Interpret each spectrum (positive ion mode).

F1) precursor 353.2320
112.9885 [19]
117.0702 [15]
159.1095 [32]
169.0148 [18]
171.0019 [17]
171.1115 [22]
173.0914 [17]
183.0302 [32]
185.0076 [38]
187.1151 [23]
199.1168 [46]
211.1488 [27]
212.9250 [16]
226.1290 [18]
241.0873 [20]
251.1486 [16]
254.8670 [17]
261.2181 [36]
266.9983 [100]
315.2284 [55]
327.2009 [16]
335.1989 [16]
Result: Small ions: 117.0702 C9H9+. Elutes at 6.2 min.

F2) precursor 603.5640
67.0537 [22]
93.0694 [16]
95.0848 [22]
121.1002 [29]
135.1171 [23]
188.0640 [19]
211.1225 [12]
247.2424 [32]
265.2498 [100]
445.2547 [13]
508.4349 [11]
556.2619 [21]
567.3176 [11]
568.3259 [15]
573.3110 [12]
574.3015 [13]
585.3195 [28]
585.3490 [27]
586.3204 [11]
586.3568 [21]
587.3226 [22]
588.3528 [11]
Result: Small ions: 135.1171 C10H15+, 93.0694 C7H9+, 67.0537 C5H7+. Elutes at 6.2 min.

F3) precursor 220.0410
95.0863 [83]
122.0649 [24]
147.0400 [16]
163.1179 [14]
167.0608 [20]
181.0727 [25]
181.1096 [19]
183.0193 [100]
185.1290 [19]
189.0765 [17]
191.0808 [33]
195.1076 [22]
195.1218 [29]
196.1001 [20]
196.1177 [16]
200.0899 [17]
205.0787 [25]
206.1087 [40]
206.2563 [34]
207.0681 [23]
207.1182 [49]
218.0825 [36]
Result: Precursor loses H3PO4 to 122.0649. Elutes at 6.1 min.

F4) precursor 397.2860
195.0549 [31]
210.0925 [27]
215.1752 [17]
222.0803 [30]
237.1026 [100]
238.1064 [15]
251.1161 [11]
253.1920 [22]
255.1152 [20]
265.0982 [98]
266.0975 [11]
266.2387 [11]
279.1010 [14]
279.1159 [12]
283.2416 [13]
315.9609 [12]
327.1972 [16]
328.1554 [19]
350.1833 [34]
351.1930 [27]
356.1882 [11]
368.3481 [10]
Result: Ion formula probably C25H37N2O2+. A better scan would help confirm this. Elutes at 5.8 min.

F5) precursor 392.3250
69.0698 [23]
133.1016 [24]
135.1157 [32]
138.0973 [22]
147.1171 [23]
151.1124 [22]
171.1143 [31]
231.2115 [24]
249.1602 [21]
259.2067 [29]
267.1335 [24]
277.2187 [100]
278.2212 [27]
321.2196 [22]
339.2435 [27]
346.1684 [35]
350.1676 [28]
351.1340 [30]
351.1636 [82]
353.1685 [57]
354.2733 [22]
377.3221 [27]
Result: Small ions: 151.1124 C10H15O+, 147.1171 C11H15+, 133.1016 C10H13+, 69.0698 C5H9+. Elutes at 6.2 min.

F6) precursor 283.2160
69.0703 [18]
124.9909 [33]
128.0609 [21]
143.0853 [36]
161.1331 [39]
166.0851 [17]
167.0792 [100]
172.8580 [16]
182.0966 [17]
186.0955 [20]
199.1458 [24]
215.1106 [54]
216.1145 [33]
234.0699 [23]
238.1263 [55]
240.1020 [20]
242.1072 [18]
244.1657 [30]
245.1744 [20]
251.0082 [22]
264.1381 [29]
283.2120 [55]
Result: Small ions: 161.1331 C12H17+, 143.0853 C11H11+, 69.0703 C5H9+. Elutes at 5.8 min.

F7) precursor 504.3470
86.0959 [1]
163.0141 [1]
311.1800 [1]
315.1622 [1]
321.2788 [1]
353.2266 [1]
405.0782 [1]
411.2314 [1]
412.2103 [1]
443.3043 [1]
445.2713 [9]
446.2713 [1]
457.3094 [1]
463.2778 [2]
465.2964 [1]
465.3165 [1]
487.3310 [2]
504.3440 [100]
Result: Tentatively the lipid LPC 18:1 (C26H52NO7P, [M+H-H2O]+). Elutes at 6.1 min.

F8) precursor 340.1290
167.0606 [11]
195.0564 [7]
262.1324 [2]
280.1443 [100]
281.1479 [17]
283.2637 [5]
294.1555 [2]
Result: Ranked ion formulas (unconfirmed): C18H18N3O4+ (65% of fragment height). Elutes at 6.1 min.

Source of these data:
Organism: Lecanicillium psalliotae
Instrument: Xevo TQ MS
Sample metadata: medium: oats; strain: H35
Dataset: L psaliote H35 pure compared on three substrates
